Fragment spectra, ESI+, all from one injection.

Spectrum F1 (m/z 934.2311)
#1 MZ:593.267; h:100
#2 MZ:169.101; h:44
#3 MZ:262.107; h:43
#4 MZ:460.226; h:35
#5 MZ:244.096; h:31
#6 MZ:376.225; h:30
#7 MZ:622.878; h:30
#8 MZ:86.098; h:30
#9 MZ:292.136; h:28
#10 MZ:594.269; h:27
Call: Fragments with one fitting formula: 86.098 C5H12N+. Commonly read as 86.098 (leucine or isoleucine immonium), though other structures fit. Formula: undetermined. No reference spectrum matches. tR 8.4 min.

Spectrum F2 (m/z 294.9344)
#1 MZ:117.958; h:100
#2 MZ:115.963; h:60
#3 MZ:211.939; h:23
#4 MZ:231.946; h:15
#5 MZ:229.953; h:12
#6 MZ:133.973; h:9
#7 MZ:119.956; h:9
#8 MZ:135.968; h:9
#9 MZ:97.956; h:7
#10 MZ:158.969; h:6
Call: Likely inorganic or metal-containing ion. A better scan would help confirm this. tR 12.0 min.

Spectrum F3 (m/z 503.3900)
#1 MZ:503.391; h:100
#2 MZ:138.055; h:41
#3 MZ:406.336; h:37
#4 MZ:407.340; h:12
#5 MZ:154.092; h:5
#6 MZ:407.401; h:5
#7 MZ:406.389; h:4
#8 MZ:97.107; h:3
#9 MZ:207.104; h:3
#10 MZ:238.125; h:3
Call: Formula: undetermined. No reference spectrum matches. tR 8.6 min.

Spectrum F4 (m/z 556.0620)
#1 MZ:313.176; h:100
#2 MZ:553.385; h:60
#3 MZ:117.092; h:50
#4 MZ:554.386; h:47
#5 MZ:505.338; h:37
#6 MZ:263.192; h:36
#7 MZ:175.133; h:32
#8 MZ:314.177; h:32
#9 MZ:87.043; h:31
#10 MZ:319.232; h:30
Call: Fragments with one fitting formula: 87.043 C4H7O2+. Formula: undetermined. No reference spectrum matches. tR 10.2 min.

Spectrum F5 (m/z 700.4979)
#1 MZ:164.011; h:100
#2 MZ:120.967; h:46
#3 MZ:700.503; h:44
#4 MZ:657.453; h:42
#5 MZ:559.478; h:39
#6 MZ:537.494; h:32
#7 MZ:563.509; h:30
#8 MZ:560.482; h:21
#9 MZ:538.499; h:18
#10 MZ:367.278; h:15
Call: Mass differences fit C2H8NO4P to 559.478. Formula: undetermined. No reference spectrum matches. tR 8.4 min.

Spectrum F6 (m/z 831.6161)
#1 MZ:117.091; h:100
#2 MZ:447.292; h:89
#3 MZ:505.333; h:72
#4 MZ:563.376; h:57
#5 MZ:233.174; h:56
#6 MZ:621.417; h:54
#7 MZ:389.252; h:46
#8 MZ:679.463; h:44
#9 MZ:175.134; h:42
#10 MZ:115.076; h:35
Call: Formula: undetermined. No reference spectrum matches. tR 10.2 min.

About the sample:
Source given for the study: environmental samples
MS platform: maXis
Preparation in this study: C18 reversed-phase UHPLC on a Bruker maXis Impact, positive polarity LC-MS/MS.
Setting: cave
Material: bacterial isolate
Title: Cave Bacteria Metabolic Profiling
